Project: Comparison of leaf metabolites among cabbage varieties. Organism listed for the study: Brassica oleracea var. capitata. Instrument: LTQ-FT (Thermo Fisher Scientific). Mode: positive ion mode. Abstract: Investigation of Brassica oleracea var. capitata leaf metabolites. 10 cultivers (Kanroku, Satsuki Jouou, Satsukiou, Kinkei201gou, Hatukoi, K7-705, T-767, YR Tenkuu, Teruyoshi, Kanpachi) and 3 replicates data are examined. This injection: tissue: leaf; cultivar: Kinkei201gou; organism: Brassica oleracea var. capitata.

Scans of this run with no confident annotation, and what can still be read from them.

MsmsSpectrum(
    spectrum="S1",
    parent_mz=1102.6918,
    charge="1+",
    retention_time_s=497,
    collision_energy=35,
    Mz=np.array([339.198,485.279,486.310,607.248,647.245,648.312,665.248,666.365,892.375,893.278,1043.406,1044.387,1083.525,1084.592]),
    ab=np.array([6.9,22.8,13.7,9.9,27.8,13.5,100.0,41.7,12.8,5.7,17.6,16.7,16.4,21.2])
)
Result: Tentatively Aureobasidin A, CCC(C)C1NC(=O)C2CCCN2C(=O)C(Cc2ccccc2)N(C)C(=O)C(Cc2ccccc2)NC(=O)C(C(C)C)N(C)C(=O)C(C(C)CC)OC(=O)C(C(C)(C)O)N(C)C(=O)C(CC(C)C)NC(=O)C(C(C)C)N(C)C1=O or a related isomer (C60H92N8O11, [M+H]+). What was isolated is the M+1 isotope of that ion.

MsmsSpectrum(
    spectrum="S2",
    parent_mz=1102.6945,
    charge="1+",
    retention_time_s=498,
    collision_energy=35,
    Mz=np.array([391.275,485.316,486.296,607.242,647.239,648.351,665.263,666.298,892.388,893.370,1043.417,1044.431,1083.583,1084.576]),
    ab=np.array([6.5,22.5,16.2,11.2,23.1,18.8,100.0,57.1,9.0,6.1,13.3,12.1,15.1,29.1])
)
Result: Tentatively Aureobasidin A, CCC(C)C1NC(=O)C2CCCN2C(=O)C(Cc2ccccc2)N(C)C(=O)C(Cc2ccccc2)NC(=O)C(C(C)C)N(C)C(=O)C(C(C)CC)OC(=O)C(C(C)(C)O)N(C)C(=O)C(CC(C)C)NC(=O)C(C(C)C)N(C)C1=O or a related isomer (C60H92N8O11, [M+H]+). What was isolated is the M+1 isotope of that ion.

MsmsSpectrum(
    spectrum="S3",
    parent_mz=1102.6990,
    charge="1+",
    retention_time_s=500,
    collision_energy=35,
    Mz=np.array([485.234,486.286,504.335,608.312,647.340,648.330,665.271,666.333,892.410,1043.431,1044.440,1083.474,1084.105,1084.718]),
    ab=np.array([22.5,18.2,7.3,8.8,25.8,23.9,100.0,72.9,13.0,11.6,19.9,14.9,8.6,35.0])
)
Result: Tentatively Aureobasidin A, CCC(C)C1NC(=O)C2CCCN2C(=O)C(Cc2ccccc2)N(C)C(=O)C(Cc2ccccc2)NC(=O)C(C(C)C)N(C)C(=O)C(C(C)CC)OC(=O)C(C(C)(C)O)N(C)C(=O)C(CC(C)C)NC(=O)C(C(C)C)N(C)C1=O or a related isomer (C60H92N8O11, [M+H]+). What was isolated is the M+1 isotope of that ion.

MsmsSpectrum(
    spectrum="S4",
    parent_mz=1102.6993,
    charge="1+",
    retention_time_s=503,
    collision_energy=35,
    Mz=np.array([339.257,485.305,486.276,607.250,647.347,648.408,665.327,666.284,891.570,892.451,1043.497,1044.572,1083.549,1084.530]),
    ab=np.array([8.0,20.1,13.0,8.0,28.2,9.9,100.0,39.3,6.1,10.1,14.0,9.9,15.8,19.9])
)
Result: Tentatively Aureobasidin A, CCC(C)C1NC(=O)C2CCCN2C(=O)C(Cc2ccccc2)N(C)C(=O)C(Cc2ccccc2)NC(=O)C(C(C)C)N(C)C(=O)C(C(C)CC)OC(=O)C(C(C)(C)O)N(C)C(=O)C(CC(C)C)NC(=O)C(C(C)C)N(C)C1=O or a related isomer (C60H92N8O11, [M+H]+). What was isolated is the M+1 isotope of that ion.

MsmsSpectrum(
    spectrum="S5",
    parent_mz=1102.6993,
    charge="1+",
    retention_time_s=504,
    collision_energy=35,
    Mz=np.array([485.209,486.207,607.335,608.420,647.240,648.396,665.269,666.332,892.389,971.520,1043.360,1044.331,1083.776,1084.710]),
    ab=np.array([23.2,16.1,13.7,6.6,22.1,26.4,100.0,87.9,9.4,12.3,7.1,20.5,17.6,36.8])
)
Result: Tentatively Aureobasidin A, CCC(C)C1NC(=O)C2CCCN2C(=O)C(Cc2ccccc2)N(C)C(=O)C(Cc2ccccc2)NC(=O)C(C(C)C)N(C)C(=O)C(C(C)CC)OC(=O)C(C(C)(C)O)N(C)C(=O)C(CC(C)C)NC(=O)C(C(C)C)N(C)C1=O or a related isomer (C60H92N8O11, [M+H]+). What was isolated is the M+1 isotope of that ion.

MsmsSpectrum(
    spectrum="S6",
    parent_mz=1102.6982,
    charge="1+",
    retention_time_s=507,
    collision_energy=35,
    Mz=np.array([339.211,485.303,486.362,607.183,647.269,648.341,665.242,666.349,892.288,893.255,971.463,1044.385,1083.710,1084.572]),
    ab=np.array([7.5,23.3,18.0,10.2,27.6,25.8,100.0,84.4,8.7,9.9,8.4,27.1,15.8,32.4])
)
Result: Tentatively Aureobasidin A, CCC(C)C1NC(=O)C2CCCN2C(=O)C(Cc2ccccc2)N(C)C(=O)C(Cc2ccccc2)NC(=O)C(C(C)C)N(C)C(=O)C(C(C)CC)OC(=O)C(C(C)(C)O)N(C)C(=O)C(CC(C)C)NC(=O)C(C(C)C)N(C)C1=O or a related isomer (C60H92N8O11, [M+H]+). What was isolated is the M+1 isotope of that ion.

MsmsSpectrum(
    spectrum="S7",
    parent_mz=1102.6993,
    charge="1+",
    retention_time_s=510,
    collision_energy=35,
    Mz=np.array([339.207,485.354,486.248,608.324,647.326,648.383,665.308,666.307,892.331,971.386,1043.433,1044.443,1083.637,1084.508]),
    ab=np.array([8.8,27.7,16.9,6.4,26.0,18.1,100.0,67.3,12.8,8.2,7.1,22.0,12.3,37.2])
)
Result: Tentatively Aureobasidin A, CCC(C)C1NC(=O)C2CCCN2C(=O)C(Cc2ccccc2)N(C)C(=O)C(Cc2ccccc2)NC(=O)C(C(C)C)N(C)C(=O)C(C(C)CC)OC(=O)C(C(C)(C)O)N(C)C(=O)C(CC(C)C)NC(=O)C(C(C)C)N(C)C1=O or a related isomer (C60H92N8O11, [M+H]+). What was isolated is the M+1 isotope of that ion.

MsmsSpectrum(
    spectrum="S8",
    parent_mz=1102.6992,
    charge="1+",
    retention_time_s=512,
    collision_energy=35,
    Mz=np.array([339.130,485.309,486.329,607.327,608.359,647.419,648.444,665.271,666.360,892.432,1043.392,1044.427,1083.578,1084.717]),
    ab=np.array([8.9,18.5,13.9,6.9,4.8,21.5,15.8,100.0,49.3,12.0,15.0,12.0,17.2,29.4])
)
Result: Tentatively Aureobasidin A, CCC(C)C1NC(=O)C2CCCN2C(=O)C(Cc2ccccc2)N(C)C(=O)C(Cc2ccccc2)NC(=O)C(C(C)C)N(C)C(=O)C(C(C)CC)OC(=O)C(C(C)(C)O)N(C)C(=O)C(CC(C)C)NC(=O)C(C(C)C)N(C)C1=O or a related isomer (C60H92N8O11, [M+H]+). What was isolated is the M+1 isotope of that ion.

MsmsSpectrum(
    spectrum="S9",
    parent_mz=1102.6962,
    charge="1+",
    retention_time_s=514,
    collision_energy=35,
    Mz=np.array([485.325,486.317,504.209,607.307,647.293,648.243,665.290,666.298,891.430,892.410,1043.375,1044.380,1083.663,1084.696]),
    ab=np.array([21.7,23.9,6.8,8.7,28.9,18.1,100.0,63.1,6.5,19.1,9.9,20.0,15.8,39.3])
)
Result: Tentatively Aureobasidin A, CCC(C)C1NC(=O)C2CCCN2C(=O)C(Cc2ccccc2)N(C)C(=O)C(Cc2ccccc2)NC(=O)C(C(C)C)N(C)C(=O)C(C(C)CC)OC(=O)C(C(C)(C)O)N(C)C(=O)C(CC(C)C)NC(=O)C(C(C)C)N(C)C1=O or a related isomer (C60H92N8O11, [M+H]+). What was isolated is the M+1 isotope of that ion.

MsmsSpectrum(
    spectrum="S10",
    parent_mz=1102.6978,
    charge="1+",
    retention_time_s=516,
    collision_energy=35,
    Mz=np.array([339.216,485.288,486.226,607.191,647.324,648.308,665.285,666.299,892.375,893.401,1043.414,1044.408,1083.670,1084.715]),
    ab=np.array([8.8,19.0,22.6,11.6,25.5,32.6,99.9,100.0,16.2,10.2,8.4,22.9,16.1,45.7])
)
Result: Tentatively Aureobasidin A, CCC(C)C1NC(=O)C2CCCN2C(=O)C(Cc2ccccc2)N(C)C(=O)C(Cc2ccccc2)NC(=O)C(C(C)C)N(C)C(=O)C(C(C)CC)OC(=O)C(C(C)(C)O)N(C)C(=O)C(CC(C)C)NC(=O)C(C(C)C)N(C)C1=O or a related isomer (C60H92N8O11, [M+H]+). What was isolated is the M+1 isotope of that ion.

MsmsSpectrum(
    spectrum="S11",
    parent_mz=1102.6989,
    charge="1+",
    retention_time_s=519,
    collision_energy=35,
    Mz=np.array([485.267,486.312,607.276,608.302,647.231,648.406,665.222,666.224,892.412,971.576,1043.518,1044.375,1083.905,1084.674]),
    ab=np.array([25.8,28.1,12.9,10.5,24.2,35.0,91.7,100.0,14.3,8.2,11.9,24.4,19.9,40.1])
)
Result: Tentatively Aureobasidin A, CCC(C)C1NC(=O)C2CCCN2C(=O)C(Cc2ccccc2)N(C)C(=O)C(Cc2ccccc2)NC(=O)C(C(C)C)N(C)C(=O)C(C(C)CC)OC(=O)C(C(C)(C)O)N(C)C(=O)C(CC(C)C)NC(=O)C(C(C)C)N(C)C1=O or a related isomer (C60H92N8O11, [M+H]+). What was isolated is the M+1 isotope of that ion.

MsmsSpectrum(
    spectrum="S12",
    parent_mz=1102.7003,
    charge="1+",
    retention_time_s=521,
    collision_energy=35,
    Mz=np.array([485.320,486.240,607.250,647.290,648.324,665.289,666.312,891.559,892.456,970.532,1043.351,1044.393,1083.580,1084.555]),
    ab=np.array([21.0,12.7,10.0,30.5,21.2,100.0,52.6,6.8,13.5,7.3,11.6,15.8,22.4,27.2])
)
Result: Tentatively Aureobasidin A, CCC(C)C1NC(=O)C2CCCN2C(=O)C(Cc2ccccc2)N(C)C(=O)C(Cc2ccccc2)NC(=O)C(C(C)C)N(C)C(=O)C(C(C)CC)OC(=O)C(C(C)(C)O)N(C)C(=O)C(CC(C)C)NC(=O)C(C(C)C)N(C)C1=O or a related isomer (C60H92N8O11, [M+H]+). What was isolated is the M+1 isotope of that ion.

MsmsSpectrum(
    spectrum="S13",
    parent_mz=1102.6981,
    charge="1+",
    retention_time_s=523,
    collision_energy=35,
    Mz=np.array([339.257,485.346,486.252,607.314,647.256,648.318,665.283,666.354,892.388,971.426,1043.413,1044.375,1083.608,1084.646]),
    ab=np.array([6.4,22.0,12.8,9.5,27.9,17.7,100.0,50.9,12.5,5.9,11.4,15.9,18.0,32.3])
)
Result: Tentatively Aureobasidin A, CCC(C)C1NC(=O)C2CCCN2C(=O)C(Cc2ccccc2)N(C)C(=O)C(Cc2ccccc2)NC(=O)C(C(C)C)N(C)C(=O)C(C(C)CC)OC(=O)C(C(C)(C)O)N(C)C(=O)C(CC(C)C)NC(=O)C(C(C)C)N(C)C1=O or a related isomer (C60H92N8O11, [M+H]+). What was isolated is the M+1 isotope of that ion.

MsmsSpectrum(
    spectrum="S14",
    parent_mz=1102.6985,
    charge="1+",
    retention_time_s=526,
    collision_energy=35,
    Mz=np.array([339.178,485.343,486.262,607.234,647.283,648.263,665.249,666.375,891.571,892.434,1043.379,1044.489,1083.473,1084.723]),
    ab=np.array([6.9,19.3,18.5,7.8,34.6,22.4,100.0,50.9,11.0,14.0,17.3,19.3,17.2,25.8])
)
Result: Tentatively Aureobasidin A, CCC(C)C1NC(=O)C2CCCN2C(=O)C(Cc2ccccc2)N(C)C(=O)C(Cc2ccccc2)NC(=O)C(C(C)C)N(C)C(=O)C(C(C)CC)OC(=O)C(C(C)(C)O)N(C)C(=O)C(CC(C)C)NC(=O)C(C(C)C)N(C)C1=O or a related isomer (C60H92N8O11, [M+H]+). What was isolated is the M+1 isotope of that ion.

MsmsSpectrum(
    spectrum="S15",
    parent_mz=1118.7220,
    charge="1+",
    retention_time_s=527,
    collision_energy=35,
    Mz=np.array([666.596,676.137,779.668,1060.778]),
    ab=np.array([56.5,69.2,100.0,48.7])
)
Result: Tentatively Aureobasidin A, CCC(C)C1NC(=O)C2CCCN2C(=O)C(Cc2ccccc2)N(C)C(=O)C(Cc2ccccc2)NC(=O)C(C(C)C)N(C)C(=O)C(C(C)CC)OC(=O)C(C(C)(C)O)N(C)C(=O)C(CC(C)C)NC(=O)C(C(C)C)N(C)C1=O or a related isomer (C60H92N8O11, [M+NH4]+). Another ion of the same compound would help confirm this.

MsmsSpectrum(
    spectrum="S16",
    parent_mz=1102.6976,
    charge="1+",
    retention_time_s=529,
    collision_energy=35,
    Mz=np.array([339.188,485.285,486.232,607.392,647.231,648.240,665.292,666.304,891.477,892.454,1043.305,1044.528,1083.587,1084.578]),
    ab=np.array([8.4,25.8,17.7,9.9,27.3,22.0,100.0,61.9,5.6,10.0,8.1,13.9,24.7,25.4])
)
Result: Tentatively Aureobasidin A, CCC(C)C1NC(=O)C2CCCN2C(=O)C(Cc2ccccc2)N(C)C(=O)C(Cc2ccccc2)NC(=O)C(C(C)C)N(C)C(=O)C(C(C)CC)OC(=O)C(C(C)(C)O)N(C)C(=O)C(CC(C)C)NC(=O)C(C(C)C)N(C)C1=O or a related isomer (C60H92N8O11, [M+H]+). Likely class: Peptidomimetics. What was isolated is the M+1 isotope of that ion.

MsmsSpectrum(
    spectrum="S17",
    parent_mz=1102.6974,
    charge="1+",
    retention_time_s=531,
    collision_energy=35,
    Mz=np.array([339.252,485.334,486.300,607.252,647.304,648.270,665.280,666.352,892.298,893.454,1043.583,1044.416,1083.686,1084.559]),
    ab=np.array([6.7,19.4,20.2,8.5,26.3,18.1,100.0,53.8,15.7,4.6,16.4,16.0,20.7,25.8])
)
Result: Tentatively Aureobasidin A, CCC(C)C1NC(=O)C2CCCN2C(=O)C(Cc2ccccc2)N(C)C(=O)C(Cc2ccccc2)NC(=O)C(C(C)C)N(C)C(=O)C(C(C)CC)OC(=O)C(C(C)(C)O)N(C)C(=O)C(CC(C)C)NC(=O)C(C(C)C)N(C)C1=O or a related isomer (C60H92N8O11, [M+H]+). What was isolated is the M+1 isotope of that ion.

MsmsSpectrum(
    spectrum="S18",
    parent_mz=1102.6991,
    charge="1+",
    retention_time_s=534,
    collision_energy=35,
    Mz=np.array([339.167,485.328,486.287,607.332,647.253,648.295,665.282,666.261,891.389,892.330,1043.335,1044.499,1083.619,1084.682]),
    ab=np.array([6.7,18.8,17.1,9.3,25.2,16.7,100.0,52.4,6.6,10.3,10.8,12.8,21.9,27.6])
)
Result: Tentatively Aureobasidin A, CCC(C)C1NC(=O)C2CCCN2C(=O)C(Cc2ccccc2)N(C)C(=O)C(Cc2ccccc2)NC(=O)C(C(C)C)N(C)C(=O)C(C(C)CC)OC(=O)C(C(C)(C)O)N(C)C(=O)C(CC(C)C)NC(=O)C(C(C)C)N(C)C1=O or a related isomer (C60H92N8O11, [M+H]+). Likely class: Peptidomimetics. What was isolated is the M+1 isotope of that ion.

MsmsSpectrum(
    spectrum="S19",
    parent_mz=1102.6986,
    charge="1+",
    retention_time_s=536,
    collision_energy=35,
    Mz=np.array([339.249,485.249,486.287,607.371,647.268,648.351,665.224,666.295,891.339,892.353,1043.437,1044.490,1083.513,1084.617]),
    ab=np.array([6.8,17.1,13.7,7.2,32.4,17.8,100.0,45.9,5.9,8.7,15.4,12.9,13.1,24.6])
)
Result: Tentatively Aureobasidin A, CCC(C)C1NC(=O)C2CCCN2C(=O)C(Cc2ccccc2)N(C)C(=O)C(Cc2ccccc2)NC(=O)C(C(C)C)N(C)C(=O)C(C(C)CC)OC(=O)C(C(C)(C)O)N(C)C(=O)C(CC(C)C)NC(=O)C(C(C)C)N(C)C1=O or a related isomer (C60H92N8O11, [M+H]+). What was isolated is the M+1 isotope of that ion.

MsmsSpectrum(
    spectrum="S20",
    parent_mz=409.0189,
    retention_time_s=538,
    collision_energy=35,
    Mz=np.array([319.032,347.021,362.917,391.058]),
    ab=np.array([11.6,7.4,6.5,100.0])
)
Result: Likely inorganic or metal-containing ion. A better scan would help confirm this.

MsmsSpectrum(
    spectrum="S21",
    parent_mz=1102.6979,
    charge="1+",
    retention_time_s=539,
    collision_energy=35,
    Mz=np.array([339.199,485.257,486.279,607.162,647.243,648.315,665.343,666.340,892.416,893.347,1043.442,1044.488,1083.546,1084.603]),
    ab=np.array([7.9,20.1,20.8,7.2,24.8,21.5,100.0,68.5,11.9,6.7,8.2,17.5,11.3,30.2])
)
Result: Tentatively Aureobasidin A, CCC(C)C1NC(=O)C2CCCN2C(=O)C(Cc2ccccc2)N(C)C(=O)C(Cc2ccccc2)NC(=O)C(C(C)C)N(C)C(=O)C(C(C)CC)OC(=O)C(C(C)(C)O)N(C)C(=O)C(CC(C)C)NC(=O)C(C(C)C)N(C)C1=O or a related isomer (C60H92N8O11, [M+H]+). What was isolated is the M+1 isotope of that ion.

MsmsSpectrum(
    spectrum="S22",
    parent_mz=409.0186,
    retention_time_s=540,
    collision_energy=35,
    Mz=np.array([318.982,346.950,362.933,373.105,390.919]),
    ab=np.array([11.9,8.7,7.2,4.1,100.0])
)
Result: Likely inorganic or metal-containing ion.

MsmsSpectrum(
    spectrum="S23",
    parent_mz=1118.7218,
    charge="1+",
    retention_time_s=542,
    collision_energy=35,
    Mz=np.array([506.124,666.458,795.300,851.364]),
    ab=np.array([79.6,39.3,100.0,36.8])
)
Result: Tentative composition C60H96N9O11+. Another ion of the same compound would help confirm this. Some main peaks are unassigned, so the spectrum may be mixed.

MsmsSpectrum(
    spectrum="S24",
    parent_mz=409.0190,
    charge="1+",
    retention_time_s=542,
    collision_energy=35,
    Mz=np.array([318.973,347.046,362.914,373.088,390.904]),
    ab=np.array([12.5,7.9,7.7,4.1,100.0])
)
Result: Likely inorganic or metal-containing ion. A better scan would help confirm this.

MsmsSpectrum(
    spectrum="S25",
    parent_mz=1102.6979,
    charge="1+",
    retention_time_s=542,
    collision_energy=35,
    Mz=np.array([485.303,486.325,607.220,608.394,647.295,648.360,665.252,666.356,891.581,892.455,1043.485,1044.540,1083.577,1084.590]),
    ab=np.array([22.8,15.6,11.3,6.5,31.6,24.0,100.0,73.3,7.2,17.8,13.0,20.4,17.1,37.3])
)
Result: Tentatively Aureobasidin A, CCC(C)C1NC(=O)C2CCCN2C(=O)C(Cc2ccccc2)N(C)C(=O)C(Cc2ccccc2)NC(=O)C(C(C)C)N(C)C(=O)C(C(C)CC)OC(=O)C(C(C)(C)O)N(C)C(=O)C(CC(C)C)NC(=O)C(C(C)C)N(C)C1=O or a related isomer (C60H92N8O11, [M+H]+). What was isolated is the M+1 isotope of that ion.

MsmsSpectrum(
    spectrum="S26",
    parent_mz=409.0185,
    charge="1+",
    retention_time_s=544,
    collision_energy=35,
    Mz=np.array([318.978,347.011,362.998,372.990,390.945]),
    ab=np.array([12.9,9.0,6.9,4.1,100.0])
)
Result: Likely inorganic or metal-containing ion. A better scan would help confirm this.

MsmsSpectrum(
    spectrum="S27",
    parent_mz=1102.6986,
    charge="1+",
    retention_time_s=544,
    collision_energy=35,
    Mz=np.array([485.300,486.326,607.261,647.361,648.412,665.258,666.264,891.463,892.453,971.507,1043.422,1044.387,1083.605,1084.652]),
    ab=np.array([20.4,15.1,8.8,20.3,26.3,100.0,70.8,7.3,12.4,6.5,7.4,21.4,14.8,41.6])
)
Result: Tentatively Aureobasidin A, CCC(C)C1NC(=O)C2CCCN2C(=O)C(Cc2ccccc2)N(C)C(=O)C(Cc2ccccc2)NC(=O)C(C(C)C)N(C)C(=O)C(C(C)CC)OC(=O)C(C(C)(C)O)N(C)C(=O)C(CC(C)C)NC(=O)C(C(C)C)N(C)C1=O or a related isomer (C60H92N8O11, [M+H]+). What was isolated is the M+1 isotope of that ion.

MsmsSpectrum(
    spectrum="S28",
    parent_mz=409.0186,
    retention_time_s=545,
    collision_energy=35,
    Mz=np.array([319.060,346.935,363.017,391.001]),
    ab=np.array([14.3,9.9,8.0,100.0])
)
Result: Likely inorganic or metal-containing ion. A better scan would help confirm this.

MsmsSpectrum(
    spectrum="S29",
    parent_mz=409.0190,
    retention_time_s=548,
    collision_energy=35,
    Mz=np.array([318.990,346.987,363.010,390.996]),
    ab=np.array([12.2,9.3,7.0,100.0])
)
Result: Likely inorganic or metal-containing ion. A better scan would help confirm this.
